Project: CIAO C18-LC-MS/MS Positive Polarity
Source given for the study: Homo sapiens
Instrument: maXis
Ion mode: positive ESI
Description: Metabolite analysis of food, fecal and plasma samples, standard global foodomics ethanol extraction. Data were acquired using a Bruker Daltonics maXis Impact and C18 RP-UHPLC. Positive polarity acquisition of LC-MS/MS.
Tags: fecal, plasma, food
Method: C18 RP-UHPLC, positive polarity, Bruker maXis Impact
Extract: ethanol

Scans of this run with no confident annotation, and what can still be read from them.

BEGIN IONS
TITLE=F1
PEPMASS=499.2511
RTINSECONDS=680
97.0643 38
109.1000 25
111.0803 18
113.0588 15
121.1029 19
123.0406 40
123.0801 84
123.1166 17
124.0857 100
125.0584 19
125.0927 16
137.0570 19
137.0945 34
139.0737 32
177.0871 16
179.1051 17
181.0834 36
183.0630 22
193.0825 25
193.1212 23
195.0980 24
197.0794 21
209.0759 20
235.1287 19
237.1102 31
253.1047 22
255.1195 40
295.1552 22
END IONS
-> Ion formula probably C23H40NaO10+.
Peak formulas, by exact mass: m/z 237.1102 C13H17O4+ | m/z 235.1287 C12H20NaO3+ | m/z 193.1212 C12H17O2+ | m/z 193.0825 C9H14NaO3+ | m/z 179.1051 C11H15O2+ | m/z 177.0871 C9H14NaO2+ | m/z 139.0737 C8H11O2+ | m/z 137.0945 C9H13O+ | m/z 125.0927 C6H14NaO+ | m/z 125.0584 C7H9O2+ | m/z 123.1166 C9H15+ | m/z 113.0588 C6H9O2+ | m/z 111.0803 C7H11O+ | m/z 109.1000 C8H13+ | m/z 97.0643 C6H9O+

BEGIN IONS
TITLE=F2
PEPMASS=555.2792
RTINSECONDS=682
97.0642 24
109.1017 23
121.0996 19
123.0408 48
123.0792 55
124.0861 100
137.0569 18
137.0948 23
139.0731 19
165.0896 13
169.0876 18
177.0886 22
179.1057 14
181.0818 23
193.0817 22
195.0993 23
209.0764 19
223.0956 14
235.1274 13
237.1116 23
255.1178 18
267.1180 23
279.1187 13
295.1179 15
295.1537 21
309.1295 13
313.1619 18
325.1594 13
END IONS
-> By mass alone: 124.0861 C6H10N3+, 97.0642 C6H9O+.

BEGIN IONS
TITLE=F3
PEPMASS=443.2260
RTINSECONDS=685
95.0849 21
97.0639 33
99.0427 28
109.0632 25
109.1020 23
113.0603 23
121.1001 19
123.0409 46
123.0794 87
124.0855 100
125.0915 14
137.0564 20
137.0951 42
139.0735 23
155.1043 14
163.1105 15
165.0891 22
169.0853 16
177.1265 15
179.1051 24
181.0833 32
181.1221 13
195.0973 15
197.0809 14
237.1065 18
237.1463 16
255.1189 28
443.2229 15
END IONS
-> By mass alone: 169.0853 C9H13O3+, 137.0951 C9H13O+, 97.0639 C6H9O+, 95.0849 C7H11+.

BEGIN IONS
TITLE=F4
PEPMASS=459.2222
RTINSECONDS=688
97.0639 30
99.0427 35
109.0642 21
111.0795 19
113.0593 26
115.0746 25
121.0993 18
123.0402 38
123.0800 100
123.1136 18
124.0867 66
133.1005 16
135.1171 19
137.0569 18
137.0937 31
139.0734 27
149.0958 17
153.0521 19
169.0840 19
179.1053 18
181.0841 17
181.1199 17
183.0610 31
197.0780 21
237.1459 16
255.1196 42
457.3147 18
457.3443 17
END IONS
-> Losses from the precursor: C12H20O10 to 135.1171. By mass alone: 149.0958 C10H13O+, 133.1005 C10H13+, 124.0867 C6H10N3+, 115.0746 C6H11O2+, 113.0593 C6H9O2+, 111.0795 C7H11O+, 109.0642 C7H9O+, 97.0639 C6H9O+.

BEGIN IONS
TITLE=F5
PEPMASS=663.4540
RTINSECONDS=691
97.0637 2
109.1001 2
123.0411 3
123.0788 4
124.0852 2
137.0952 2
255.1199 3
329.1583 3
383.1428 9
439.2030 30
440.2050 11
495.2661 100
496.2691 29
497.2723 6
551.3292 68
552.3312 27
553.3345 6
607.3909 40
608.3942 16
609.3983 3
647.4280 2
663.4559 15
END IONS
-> The ion is C42H64O4P+.

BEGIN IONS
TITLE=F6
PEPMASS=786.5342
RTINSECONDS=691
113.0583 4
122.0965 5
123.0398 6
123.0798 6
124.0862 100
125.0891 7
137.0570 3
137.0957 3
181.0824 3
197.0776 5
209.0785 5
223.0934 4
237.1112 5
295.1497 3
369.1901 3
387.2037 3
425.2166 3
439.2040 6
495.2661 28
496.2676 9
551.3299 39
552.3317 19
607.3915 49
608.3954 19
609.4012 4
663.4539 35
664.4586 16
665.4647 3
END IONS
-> By mass alone: 124.0862 C6H10N3+.

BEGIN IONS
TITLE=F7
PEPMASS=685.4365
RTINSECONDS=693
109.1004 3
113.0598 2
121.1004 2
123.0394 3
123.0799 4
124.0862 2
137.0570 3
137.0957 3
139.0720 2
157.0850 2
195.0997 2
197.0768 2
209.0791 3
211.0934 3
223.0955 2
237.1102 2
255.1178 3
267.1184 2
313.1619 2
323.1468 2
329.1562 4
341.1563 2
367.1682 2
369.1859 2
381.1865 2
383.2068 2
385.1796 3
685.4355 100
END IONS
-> By mass alone: 157.0850 C8H13O3+, 137.0957 C9H13O+, 109.1004 C8H13+.

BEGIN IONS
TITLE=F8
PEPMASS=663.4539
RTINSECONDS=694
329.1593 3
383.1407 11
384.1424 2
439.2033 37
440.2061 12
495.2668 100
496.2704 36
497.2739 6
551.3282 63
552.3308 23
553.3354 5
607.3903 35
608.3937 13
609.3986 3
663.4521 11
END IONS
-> The ion is C42H64O4P+.

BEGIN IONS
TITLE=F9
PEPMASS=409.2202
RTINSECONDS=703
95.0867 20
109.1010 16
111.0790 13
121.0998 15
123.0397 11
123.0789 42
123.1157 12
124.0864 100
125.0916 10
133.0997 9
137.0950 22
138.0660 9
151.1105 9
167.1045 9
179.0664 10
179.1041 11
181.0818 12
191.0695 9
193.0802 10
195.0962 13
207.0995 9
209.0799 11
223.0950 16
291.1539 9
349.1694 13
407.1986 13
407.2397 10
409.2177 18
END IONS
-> By mass alone: 138.0660 C6H8N3O+, 137.0950 C9H13O+, 124.0864 C6H10N3+, 109.1010 C8H13+.

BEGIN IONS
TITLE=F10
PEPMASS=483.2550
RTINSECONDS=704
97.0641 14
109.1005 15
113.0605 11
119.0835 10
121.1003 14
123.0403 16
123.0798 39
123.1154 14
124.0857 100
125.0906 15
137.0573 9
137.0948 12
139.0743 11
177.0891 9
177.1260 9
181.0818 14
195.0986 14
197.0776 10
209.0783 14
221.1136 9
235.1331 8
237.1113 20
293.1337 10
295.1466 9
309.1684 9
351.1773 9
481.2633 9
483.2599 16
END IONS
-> By mass alone: 109.1005 C8H13+, 97.0641 C6H9O+.

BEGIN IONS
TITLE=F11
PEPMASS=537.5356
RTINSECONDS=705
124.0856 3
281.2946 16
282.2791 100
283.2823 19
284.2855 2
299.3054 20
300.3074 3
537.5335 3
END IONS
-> The ion is C34H69N2O2+.

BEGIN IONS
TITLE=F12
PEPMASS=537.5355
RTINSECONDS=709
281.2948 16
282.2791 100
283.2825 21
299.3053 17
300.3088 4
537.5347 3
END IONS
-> The ion is C34H69N2O2+.

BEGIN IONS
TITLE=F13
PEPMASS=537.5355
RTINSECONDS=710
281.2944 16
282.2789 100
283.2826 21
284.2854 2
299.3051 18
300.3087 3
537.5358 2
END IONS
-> The ion is C34H69N2O2+.

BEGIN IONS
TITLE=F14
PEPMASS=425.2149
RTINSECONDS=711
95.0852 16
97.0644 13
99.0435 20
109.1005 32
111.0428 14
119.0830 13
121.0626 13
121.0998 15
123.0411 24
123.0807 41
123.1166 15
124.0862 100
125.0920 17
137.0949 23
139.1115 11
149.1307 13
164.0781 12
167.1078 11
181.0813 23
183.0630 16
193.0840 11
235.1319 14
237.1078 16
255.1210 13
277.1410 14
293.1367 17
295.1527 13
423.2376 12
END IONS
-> C20H34NaO8+; most likely C20H34O8 as [M+Na]+. No structure assigned. A better scan would help confirm this.
Peak formulas, by exact mass: m/z 295.1527 C16H23O5+ | m/z 237.1078 C11H18NaO4+ | m/z 235.1319 C14H19O3+ | m/z 139.1115 C9H15O+ | m/z 137.0949 C9H13O+ | m/z 123.1166 C9H15+ | m/z 121.0626 C6H10NaO+ | m/z 111.0428 C6H7O2+ | m/z 109.1005 C8H13+ | m/z 99.0435 C5H7O2+ | m/z 97.0644 C6H9O+ | m/z 95.0852 C7H11+

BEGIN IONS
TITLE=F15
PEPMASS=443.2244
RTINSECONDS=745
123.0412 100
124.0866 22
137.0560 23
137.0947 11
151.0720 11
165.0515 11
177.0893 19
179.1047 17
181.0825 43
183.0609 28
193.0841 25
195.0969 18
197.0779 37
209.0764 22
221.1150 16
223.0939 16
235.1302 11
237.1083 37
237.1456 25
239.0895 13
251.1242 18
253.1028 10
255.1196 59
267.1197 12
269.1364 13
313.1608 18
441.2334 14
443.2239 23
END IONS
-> Ion formula probably C20H36NaO9+. A better scan would help confirm this.
Peak formulas, by exact mass: m/z 443.2239 C20H36NaO9+ precursor | m/z 313.1608 C14H26NaO6+ | m/z 269.1364 C14H21O5+ | m/z 267.1197 C12H20NaO5+ | m/z 253.1028 C11H18NaO5+ | m/z 251.1242 C12H20NaO4+ | m/z 239.0895 C12H15O5+ | m/z 237.1456 C12H22NaO3+ | m/z 237.1083 C11H18NaO4+ | m/z 235.1302 C12H20NaO3+ | m/z 223.0939 C10H16NaO4+ | m/z 193.0841 C11H13O3+ | m/z 177.0893 C11H13O2+ | m/z 165.0515 C7H10NaO3+ | m/z 151.0720 C7H12NaO2+ | m/z 137.0947 C9H13O+

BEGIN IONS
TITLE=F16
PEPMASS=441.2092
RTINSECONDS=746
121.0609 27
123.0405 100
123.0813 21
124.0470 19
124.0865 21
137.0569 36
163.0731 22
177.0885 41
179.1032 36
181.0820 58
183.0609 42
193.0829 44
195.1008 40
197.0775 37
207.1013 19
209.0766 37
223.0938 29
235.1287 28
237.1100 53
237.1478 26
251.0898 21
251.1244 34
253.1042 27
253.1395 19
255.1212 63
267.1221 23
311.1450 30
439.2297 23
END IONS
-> C20H34NaO9+; most likely C20H34O9 as [M+Na]+. No structure assigned. A better scan would help confirm this.
Peak formulas, by exact mass: m/z 311.1450 C14H24NaO6+ | m/z 267.1221 C14H19O5+ | m/z 253.1395 C12H22NaO4+ | m/z 253.1042 C11H18NaO5+ | m/z 251.1244 C12H20NaO4+ | m/z 237.1478 C14H21O3+ | m/z 235.1287 C12H20NaO3+ | m/z 223.0938 C10H16NaO4+ | m/z 207.1013 C12H15O3+ | m/z 193.0829 C9H14NaO3+ | m/z 179.1032 C9H16NaO2+ | m/z 177.0885 C9H14NaO2+ | m/z 163.0731 C8H12NaO2+ | m/z 121.0609 C6H10NaO+

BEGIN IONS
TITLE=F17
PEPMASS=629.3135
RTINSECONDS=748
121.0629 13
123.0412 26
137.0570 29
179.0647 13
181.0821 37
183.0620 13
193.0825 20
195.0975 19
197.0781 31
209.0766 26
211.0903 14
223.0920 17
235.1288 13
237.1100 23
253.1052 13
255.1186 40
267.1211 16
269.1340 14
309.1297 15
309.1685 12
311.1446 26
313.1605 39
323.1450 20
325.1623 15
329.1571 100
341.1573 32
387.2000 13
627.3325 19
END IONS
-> No annotation.

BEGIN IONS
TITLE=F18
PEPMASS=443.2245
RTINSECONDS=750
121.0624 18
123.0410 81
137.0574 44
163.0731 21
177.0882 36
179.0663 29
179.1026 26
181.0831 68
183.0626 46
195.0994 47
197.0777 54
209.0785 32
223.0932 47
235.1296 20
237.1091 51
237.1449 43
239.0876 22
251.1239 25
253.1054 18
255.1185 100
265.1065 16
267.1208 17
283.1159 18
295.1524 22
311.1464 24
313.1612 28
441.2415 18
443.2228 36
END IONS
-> Ion formula probably C20H36NaO9+. Another ion of the same compound would help confirm this.
Peak formulas, by exact mass: m/z 443.2228 C20H36NaO9+ precursor | m/z 313.1612 C14H26NaO6+ | m/z 251.1239 C12H20NaO4+ | m/z 239.0876 C10H16NaO5+ | m/z 237.1449 C12H22NaO3+ | m/z 237.1091 C11H18NaO4+ | m/z 235.1296 C12H20NaO3+ | m/z 223.0932 C10H16NaO4+ | m/z 183.0626 C7H12NaO4+ | m/z 179.1026 C9H16NaO2+ | m/z 179.0663 C8H12NaO3+ | m/z 177.0882 C9H14NaO2+ | m/z 163.0731 C8H12NaO2+ | m/z 121.0624 C6H10NaO+

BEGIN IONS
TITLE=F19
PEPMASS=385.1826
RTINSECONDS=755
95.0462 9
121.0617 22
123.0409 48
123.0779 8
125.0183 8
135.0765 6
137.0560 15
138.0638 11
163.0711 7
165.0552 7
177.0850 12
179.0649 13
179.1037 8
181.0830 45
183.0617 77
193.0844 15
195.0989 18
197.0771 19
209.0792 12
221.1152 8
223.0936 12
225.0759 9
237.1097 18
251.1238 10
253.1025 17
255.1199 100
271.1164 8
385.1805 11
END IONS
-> Ion formula probably C17H30NaO8+.
Peak formulas, by exact mass: m/z 385.1805 C17H30NaO8+ precursor | m/z 271.1164 C13H19O6+ | m/z 251.1238 C12H20NaO4+ | m/z 237.1097 C11H18NaO4+ | m/z 223.0936 C10H16NaO4+ | m/z 193.0844 C11H13O3+ | m/z 183.0617 C7H12NaO4+ | m/z 179.1037 C9H16NaO2+ | m/z 135.0765 C7H12NaO+ | m/z 121.0617 C6H10NaO+ | m/z 95.0462 C4H8NaO+
